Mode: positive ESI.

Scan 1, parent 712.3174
strong (>30%): 161.0585 [C10H9O2+] 369.2077 [C23H29O4+] 411.2238 [C18H35O10+] 455.2010 473.2183 [C26H33O8+] 515.2292 533.2368 [C28H37O10+ (C6H13NO5 lost)] 555.2265 [C23H39O15+ (C11H11N lost)] 712.3207 [precursor]
medium (5-30%): 95.0140 [C5H3O2+] 119.0853 [C9H11+] 133.0622 185.1409 197.0930 199.1151 202.1011 221.1246 231.1014 [C14H15O3+] 253.1227 [C17H17O2+] 269.1201 313.1061 [C18H17O5+] 315.1394 [C22H19O2+] 331.1865 369.1736 [C15H29O10+] 371.1915 [C15H31O10+] 393.2054 [C25H29O4+] 395.1844 [C24H27O5+] 413.2027 [C17H33O11+] 431.2094 437.1953 438.2016 456.2157 497.2171 516.2267 534.2438 556.2253 [C22H38NO15+ (C12H12 lost)]
What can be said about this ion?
Best ion formula, uncertain: C34H50NO15+. Confidence 0.60. RT 262 s.

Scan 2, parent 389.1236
strong (>30%): 359.0783 [C18H15O8+ (C2H6 lost)] 389.1254 [precursor]
medium (5-30%): 197.0097 [C8H5O6+ (C12H16O2 lost)] 341.0680 [C18H13O7+ (C2H8O lost)] 349.1399 360.1082 374.1019 375.1037
weak (<5%): 90.9778 132.9870 133.0636 [C9H9O+] 163.0781 166.0489 169.0159 193.1957 195.0169 196.0567 233.0163 243.0223 245.0352 270.0383 298.0428 313.0680 [C17H13O6+ (C3H8O2 lost)] 316.0587 324.1167 325.0304 329.1064 342.0732 343.0744 344.0551 357.1456 359.0037 360.0854 373.1455 374.0556 376.1107
Best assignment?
Ion C20H21O8+, likely [M+H]+ of C20H20O8; structure open. Confidence 0.85. RT 264 s.
Structure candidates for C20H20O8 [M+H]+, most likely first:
  18% UNII-8YB4C23QVN, COc1ccc(-c2cc(=O)c3c(OC)c(OC)c(O)c(OC)c3o2)cc1OC
  5% 5-Demethylnobiletin, COc1ccc(-c2cc(=O)c3c(O)c(OC)c(OC)c(OC)c3o2)cc1OC
  77% something else

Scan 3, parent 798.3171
strong (>30%): 127.0405 [C6H7O3+] 798.3217 [precursor]
medium (5-30%): 109.0253 137.0986 147.0265 176.0846 187.0284 189.0919 [C12H13O2+] 193.0945 209.1319 [C16H17+] 210.0776 [C10H12NO4+] 213.0466 249.1100 [C14H17O4+] 261.1138 [C15H17O4+] 283.1743 [C12H27O7+] 295.1319 [C19H19O3+] 297.1635 [C23H21+] 327.1475 367.1831 406.3378 411.1044 411.2193 412.1037 [C21H18NO8+] 451.1946 [C23H31O9+] 455.2030 [C26H31O7+] 471.2426 [C20H39O12+] 515.2125 [C24H35O12+] 516.2309 [C20H38NO14+] 517.2450 531.0875 533.2325 535.3396 [C34H47O5+] 555.2177 589.2021 [C22H37O18+] 704.9738 795.3711
What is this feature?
Best ion formula, uncertain: C37H52NO18+. Another ion of the same compound would help confirm this. Confidence 0.61. RT 275 s.

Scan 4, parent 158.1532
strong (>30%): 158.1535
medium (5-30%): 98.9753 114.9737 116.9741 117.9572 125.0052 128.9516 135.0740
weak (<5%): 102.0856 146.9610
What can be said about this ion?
Best ion formula, uncertain: C9H20NO+. This scan alone may not settle the call. RT 278 s.

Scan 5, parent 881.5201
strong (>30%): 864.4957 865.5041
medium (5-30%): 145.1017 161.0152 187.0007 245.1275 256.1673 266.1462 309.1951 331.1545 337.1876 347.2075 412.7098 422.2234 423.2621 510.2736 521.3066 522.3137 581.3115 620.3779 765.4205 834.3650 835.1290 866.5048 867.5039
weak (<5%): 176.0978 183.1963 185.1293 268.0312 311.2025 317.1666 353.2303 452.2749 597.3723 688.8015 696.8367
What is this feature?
Losses from the precursor: NH3 to 864.4957. Fragments with one fitting formula: 145.1017 C11H13+. RT 284 s.

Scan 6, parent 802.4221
strong (>30%): 802.4176 [precursor]
medium (5-30%): 159.0941 201.1060 211.1222 256.1394 279.1377 321.0235 324.9689 336.9755 337.1014 342.1600 397.2365 418.1848 468.2536 581.2611 640.0266 655.2880 [C33H40N6NaO7+ (C6H17N3O lost)] 697.7601 734.6026 749.5601 781.4378 785.3717
weak (<5%): 128.9536 160.0798 337.0713 341.1195 363.0445 511.0526 548.8411 559.1985 [C25H28N8NaO6+] 576.7065 628.3171 766.5181 774.4161 775.0276 798.2716
What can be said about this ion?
Ion C39H57N9NaO8+, likely [M+Na]+ of C39H57N9O8; structure open. Another ion of the same compound would help confirm this. Confidence 0.90. RT 285 s.

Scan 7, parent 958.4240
strong (>30%): 161.0593 [C10H9O2+] 471.2039 488.2277 [C26H34NO8+] 493.1863 [C28H29O8+]
medium (5-30%): 187.0771 [C12H11O2+] 209.0979 [C15H13O+] 213.0887 234.1340 [C10H20NO5+] 247.1046 248.1012 281.1908 [C20H25O+] 282.0314 297.1972 327.1654 [C13H27O9+] 329.1230 [C15H21O8+] 364.2501 [C21H34NO4+] 383.2030 396.1153 [C14H22NO12+] 409.2002 [C25H29O5+] 417.1821 [C30H25O2+] 425.1998 426.1923 [C24H28NO6+] 427.2183 [C18H35O11+] 429.1802 438.8269 447.1700 [C16H31O14+] 472.2061 473.1585 [C28H25O7+] 488.1863 [C32H26NO4+] 488.2769 489.2333 490.1109 490.2415 493.1106 511.1946 512.1878
Best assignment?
[2M+NH4]+ of C26H30O8; probably Limonin, CC1(C)OC2CC(=O)OCC23C1CC(=O)C1(C)C3CCC2(C)C(c3ccoc3)OC(=O)C3OC321 or a near isomer. Another ion of the same compound would help confirm this. Confidence 0.71. RT 293 s.

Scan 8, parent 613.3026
strong (>30%): 120.0803 [C8H10N+] 613.3047 [precursor]
medium (5-30%): 112.1119 [C7H14N+] 121.0808 136.0750 [C8H10NO+] 146.0966 [C10H12N+] 167.1189 [C9H15N2O+] 177.0527 259.1807 [C16H23N2O+] 265.0908 [C11H13N4O4+] 266.1133 [C12H16N3O4+] 282.1097 [C12H16N3O5+] 285.1564 [C12H21N4O4+] 417.1825 528.2119 [C30H30N3O6+ (C5H11N lost)]
weak (<5%): 133.0757 [C8H9N2+] 140.0696 [C7H10NO2+] 141.0463 145.0270 146.0602 [C9H8NO+] 147.0656 188.1437 [C13H18N+] 242.1186 [C15H16NO2+] 250.9435 260.1832 287.1917 303.0891 368.9775 455.1947 472.2166 500.2207 501.2019 514.2657 [C31H36N3O4+ (C4H5NO2 lost)] 570.2604 [C33H36N3O6+ (C2H5N lost)] 571.2584 [C32H35N4O6+ (C3H6 lost)] 585.3000
Best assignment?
Ion C35H41N4O6+, likely [M+H]+ of C35H40N4O6; structure open. Confidence 0.73. RT 294 s.

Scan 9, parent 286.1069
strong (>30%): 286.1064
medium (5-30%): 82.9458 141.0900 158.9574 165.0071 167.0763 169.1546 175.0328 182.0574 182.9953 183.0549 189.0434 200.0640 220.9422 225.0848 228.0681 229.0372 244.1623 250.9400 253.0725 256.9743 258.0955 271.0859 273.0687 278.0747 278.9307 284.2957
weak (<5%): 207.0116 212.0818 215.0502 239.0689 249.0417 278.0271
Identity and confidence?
Composition C16H16NO4+; not identified further. This scan alone may not settle the call. RT 297 s.

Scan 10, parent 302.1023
strong (>30%): 272.0546 [C14H10NO5+ (C2H6 lost)] 302.1039 [precursor]
medium (5-30%): 244.0614 [C13H10NO4+ (C3H6O lost)] 269.0682 273.0603 287.0753
weak (<5%): 124.0956 127.1172 132.9876 163.1125 174.0434 177.1036 185.0818 194.9530 214.0582 222.1527 225.1361 228.0239 228.0667 [C13H10NO3+ (C3H6O2 lost)] 229.0455 231.0957 243.0563 245.0614 249.0245 259.1035 268.0616 [C15H10NO4+ (CH6O lost)] 268.9241 270.0402 270.0742 274.0636 278.9704 282.9883 286.0352 286.0706 [C15H12NO5+ (CH4 lost)] 288.9036 300.2172
What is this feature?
Ion C16H16NO5+, likely [M+H]+ of C16H15NO5; structure open. This scan alone may not settle the call. Confidence 0.82. RT 298 s.
Structure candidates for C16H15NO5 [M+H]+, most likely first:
  13% Citrusinine I, COc1cc(O)c2c(=O)c3cccc(O)c3n(C)c2c1OC
  10% 1,5-dihydroxy-2,3-dimethoxy-10-methyl-9-acridone, COc1cc2c(c(O)c1OC)c(=O)c1cccc(O)c1n2C
  5% Citpressine I, COc1cc(O)c2c(=O)c3ccc(O)c(OC)c3n(C)c2c1
  3% 3,5-dihydroxy-1,4-dimethoxy-10-methylacridin-9-one, COc1cc(O)c(OC)c2c1c(=O)c1cccc(O)c1n2C
  69% something else

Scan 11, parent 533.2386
strong (>30%): 533.2371 [precursor]
medium (5-30%): 141.0701 [C11H9+] 145.0975 161.0580 175.0737 179.0919 [C7H15O5+] 201.1382 205.0493 [C11H9O4+] 217.0842 [C13H13O3+] 229.1030 [C18H13+] 265.1274 [C11H21O7+] 279.1268 297.1492 [C19H21O3+] 315.1263 [C11H23O10+] 321.1476 [C21H21O3+] 351.1887 355.1526 [C21H23O5+ (C7H14O5 lost)] 367.1889 [C23H27O4+ (C5H10O6 lost)] 368.1957 369.2059 [C23H29O4+ (C5H8O6 lost)] 391.1853 392.1819 397.1805 [C27H25O3+ (CH12O7 lost)] 409.2017 [C25H29O5+ (C3H8O5 lost)] 411.1718 411.2146 [C25H31O5+ (C3H6O5 lost)] 412.2226 413.1820 [C20H29O9+ (C8H8O lost)] 419.1844 [C26H27O5+ (C2H10O5 lost)] 431.2005 432.2062 437.1962 [C26H29O6+ (C2H8O4 lost)] 455.1941 [C22H31O10+ (C6H6 lost)] 471.2422 [C27H35O7+ (CH2O3 lost)] 473.2048 515.2252 [C28H35O9+ (H2O lost)]
Annotation?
Ion C28H37O10+, likely [M+H]+ of C28H36O10; structure open. This scan alone may not settle the call. Confidence 0.91. RT 302 s.
Structure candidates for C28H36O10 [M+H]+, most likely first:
  25% Nomilinic acid, CC(=O)OC(CC(=O)O)C1(C)C(C(C)(C)O)CC(=O)C2(C)C1CCC1(C)C(c3ccoc3)OC(=O)C3OC312
  6% CC(=O)OC(C)(C)C1C(=O)CC2(C)C(CCC3(C)C(c4ccoc4)OC(=O)C4OC432)C1(C)C(O)CC(=O)O
  69% something else

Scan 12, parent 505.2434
strong (>30%): 161.0597 [C10H9O2+] 367.1891 [C23H27O4+ (C4H10O5 lost)] 443.2437 [C26H35O6+ (CH2O3 lost)] 455.2154 487.2351 [C27H35O8+ (H2O lost)] 505.2423 [precursor]
medium (5-30%): 119.0878 121.0878 133.0642 [C9H9O+] 147.0845 162.0642 175.0759 [C11H11O2+] 183.1051 185.0975 [C13H13O+] 187.0825 187.1411 211.1163 [C8H19O6+] 215.1050 [C14H15O2+] 217.1215 [C14H17O2+] 218.1221 225.0940 229.1253 245.1173 [C15H17O3+] 245.1543 [C16H21O2+] 253.1529 281.0784 295.1344 [C19H19O3+] 327.1556 341.2106 [C22H29O3+ (C5H8O6 lost)] 351.1958 [C23H27O3+ (C4H10O6 lost)] 369.2121 373.2013 [C22H29O5+ (C5H8O4 lost)] 385.2113 386.2025 393.2351 411.2050 [C21H31O8+ (C6H6O lost)]
Best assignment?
Best ion formula, uncertain: C27H37O9+. This scan alone may not settle the call. Confidence 0.80. RT 303 s.

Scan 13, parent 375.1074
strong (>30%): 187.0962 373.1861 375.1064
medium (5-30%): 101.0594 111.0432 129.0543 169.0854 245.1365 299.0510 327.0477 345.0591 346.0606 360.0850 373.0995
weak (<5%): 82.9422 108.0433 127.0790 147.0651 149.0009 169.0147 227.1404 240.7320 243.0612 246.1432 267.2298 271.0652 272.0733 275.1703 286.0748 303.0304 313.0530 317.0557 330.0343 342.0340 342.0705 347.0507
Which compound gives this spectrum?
Ion C19H19O8+, likely [M+H]+ of C19H18O8; structure open. RT 314 s.

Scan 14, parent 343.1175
strong (>30%): 343.1176 [precursor]
medium (5-30%): 282.0883 285.0758 [C16H13O5+ (C3H6O lost)] 299.0877 309.0719 313.0703 [C17H13O6+ (C2H6 lost)] 327.0832 328.0910
weak (<5%): 133.0664 150.0245 153.0160 163.0760 [C10H11O2+ (C9H8O4 lost)] 173.9838 181.0146 [C8H5O5+ (C11H14O lost)] 211.0754 [C14H11O2+ (C5H8O4 lost)] 239.0695 [C15H11O3+ (C4H8O3 lost)] 253.0887 257.0847 266.0606 267.0609 269.0796 [C16H13O4+ (C3H6O2 lost)] 273.1102 [C16H17O4+ (C3H2O2 lost)] 280.0760 281.0775 283.0644 283.0938 286.0771 296.0668 297.0746 [C17H13O5+ (C2H6O lost)] 300.0991 309.1497 310.0786 311.0569 311.0885 313.0366 314.0701
What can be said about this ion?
Ion C19H19O6+, likely [M+H]+ of C19H18O6; structure open. This scan alone may not settle the call. Confidence 0.84. RT 320 s.

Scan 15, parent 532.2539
strong (>30%): 515.2256 [C28H35O9+ (NH3 lost)]
medium (5-30%): 159.0825 161.0588 [C10H9O2+] 163.1127 [C11H15O+] 187.0777 203.0690 [C12H11O3+] 205.0501 [C11H9O4+] 221.1309 [C17H17+] 227.1062 [C15H15O2+] 241.1219 [C16H17O2+] 259.0983 [C15H15O4+] 265.1223 [C18H17O2+] 279.1414 [C12H23O7+] 303.1775 [C15H27O6+] 335.1699 [C15H27O8+ (C13H11NO lost)] 369.2046 [C23H29O4+ (C5H9NO5 lost)] 391.1929 393.2079 [C25H29O4+ (C3H9NO5 lost)] 411.2178 [C25H31O5+ (C3H7NO4 lost)] 413.2003 455.2044 [C26H31O7+ (C2H7NO2 lost)] 469.2202 [C27H33O7+ (CH5NO2 lost)] 473.2160 [C26H33O8+ (C2H5NO lost)] 516.2269 532.2485 [precursor]
weak (<5%): 129.0698 [C10H9+] 189.1317 195.0858 [C7H15O6+] 215.0711 [C13H11O3+] 261.1252 [C19H17O+] 267.1748 [C19H23O+] 351.1942 [C23H27O3+ (C5H11NO6 lost)] 370.2196 409.1956 456.2110 515.1674
What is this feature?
Best ion formula, uncertain: C28H38NO9+. Confidence 0.82. RT 320 s.
Structure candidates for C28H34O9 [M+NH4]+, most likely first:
  14% CC(=O)OC1CC2C(C)(C)OC3CC(=O)OCC32C2CCC3(C)C(c4ccoc4)OC(=O)C4OC43C12C
  86% something else

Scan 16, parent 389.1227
strong (>30%): 389.1233 [precursor]
medium (5-30%): 313.0710 [C17H13O6+ (C3H8O2 lost)] 328.0934 331.0810 [C17H15O7+ (C3H6O lost)] 356.0873 374.0919
weak (<5%): 261.0526 [C17H9O3+ (C3H12O5 lost)] 267.0573 270.0494 281.0506 282.0833 285.0744 [C16H13O5+ (C4H8O3 lost)] 293.0216 297.0407 299.0608 299.0918 [C17H15O5+ (C3H6O3 lost)] 301.0432 314.0322 314.0750 315.0892 [C17H15O6+ (C3H6O2 lost)] 316.0553 317.0737 331.0179 332.0744 332.0840 333.0839 341.0667 [C18H13O7+ (C2H8O lost)] 343.0866 345.1115 355.0776 357.0873 359.0766 [C18H15O8+ (C2H6 lost)] 373.0931 [C19H17O8+ (CH4 lost)] 373.1789 374.0177 375.0867
What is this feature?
[M+H]+ of C20H20O8; probably Artemetin, COc1ccc(-c2oc3cc(OC)c(OC)c(O)c3c(=O)c2OC)cc1OC or a near isomer. Confidence 0.90. RT 321 s.
Structure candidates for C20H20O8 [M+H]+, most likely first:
  25% Artemetin, COc1ccc(-c2oc3cc(OC)c(OC)c(O)c3c(=O)c2OC)cc1OC
  13% Marionol, COc1ccc(-c2oc3cc(OC)c(OC)c(OC)c3c(=O)c2O)cc1OC
  4% COc1cc(OC)cc(-c2oc3cc(OC)c(O)c(OC)c3c(=O)c2OC)c1
  4% COc1ccc(-c2oc3c(OC)c(OC)cc(OC)c3c(=O)c2O)cc1OC
  4% Myricetin 3,7,3',4',5'-O-Methylether, COc1cc(O)c2c(=O)c(OC)c(-c3cc(OC)c(OC)c(OC)c3)oc2c1
  50% something else

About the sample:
Source: Citrus sinensis
Instrument: maXis 4G
Study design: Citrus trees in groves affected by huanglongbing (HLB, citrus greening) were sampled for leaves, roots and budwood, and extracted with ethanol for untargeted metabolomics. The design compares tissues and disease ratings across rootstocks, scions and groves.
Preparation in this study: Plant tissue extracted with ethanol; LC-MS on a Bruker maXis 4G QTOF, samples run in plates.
Sample: hlb disease rating: 3; health: Sick; genotype: rootstock: Swingle; material: Budwood; strain: Hamlin
Project: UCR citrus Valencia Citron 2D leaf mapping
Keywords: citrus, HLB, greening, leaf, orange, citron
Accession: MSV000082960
